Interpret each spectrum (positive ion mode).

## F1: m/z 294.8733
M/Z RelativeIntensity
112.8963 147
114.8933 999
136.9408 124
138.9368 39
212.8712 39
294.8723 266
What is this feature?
Reads as inorganic or metal-containing ion. Estimated probability 0.80. It comes off at 0.4 min.

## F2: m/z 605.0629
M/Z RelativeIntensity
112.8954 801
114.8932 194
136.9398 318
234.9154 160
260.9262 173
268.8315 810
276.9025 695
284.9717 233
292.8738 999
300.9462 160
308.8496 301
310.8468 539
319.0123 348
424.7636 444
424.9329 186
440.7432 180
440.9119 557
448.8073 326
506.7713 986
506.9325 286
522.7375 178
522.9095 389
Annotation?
Reads as inorganic or metal-containing ion. Estimated probability 0.80. It comes off at 0.4 min.

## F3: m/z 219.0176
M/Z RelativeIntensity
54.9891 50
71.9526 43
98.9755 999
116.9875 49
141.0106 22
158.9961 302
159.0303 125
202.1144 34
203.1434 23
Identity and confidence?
Reads as metal adduct ion. Estimated probability 0.66. It comes off at 0.1 min.

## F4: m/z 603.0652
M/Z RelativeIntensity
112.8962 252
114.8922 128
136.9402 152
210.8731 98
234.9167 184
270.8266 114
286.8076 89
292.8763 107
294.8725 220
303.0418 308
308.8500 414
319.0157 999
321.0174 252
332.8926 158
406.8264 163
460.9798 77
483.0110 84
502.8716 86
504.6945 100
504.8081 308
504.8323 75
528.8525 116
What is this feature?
Reads as inorganic or metal-containing ion. A better scan would help confirm this. Estimated probability 0.78. It comes off at 0.4 min.

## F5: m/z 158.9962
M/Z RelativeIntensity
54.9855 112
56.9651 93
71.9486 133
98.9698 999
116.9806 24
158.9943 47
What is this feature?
Reads as inorganic or metal-containing ion. A better scan would help confirm this. Estimated probability 0.73. It comes off at 0.1 min.

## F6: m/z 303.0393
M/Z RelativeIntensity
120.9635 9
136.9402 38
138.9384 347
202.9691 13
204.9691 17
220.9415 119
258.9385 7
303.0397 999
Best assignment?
Reads as inorganic or metal-containing ion. Estimated probability 0.80. It comes off at 0.4 min.

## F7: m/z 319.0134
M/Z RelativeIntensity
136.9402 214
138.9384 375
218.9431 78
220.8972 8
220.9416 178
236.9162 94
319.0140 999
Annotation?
Reads as inorganic or metal-containing ion. Estimated probability 0.80. It comes off at 0.4 min.

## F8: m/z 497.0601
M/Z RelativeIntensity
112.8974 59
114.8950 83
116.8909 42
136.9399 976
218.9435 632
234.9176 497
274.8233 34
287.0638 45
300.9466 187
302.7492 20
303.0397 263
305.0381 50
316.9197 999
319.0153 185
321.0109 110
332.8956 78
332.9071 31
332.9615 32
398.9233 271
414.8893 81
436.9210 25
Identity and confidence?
Reads as inorganic or metal-containing ion. Estimated probability 0.80. It comes off at 0.4 min.

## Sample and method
Organism: Homo sapiens
Clinical group: bipolar disorder (type I)
Material: fasted plasma
Method: positive mode QTOF
Title: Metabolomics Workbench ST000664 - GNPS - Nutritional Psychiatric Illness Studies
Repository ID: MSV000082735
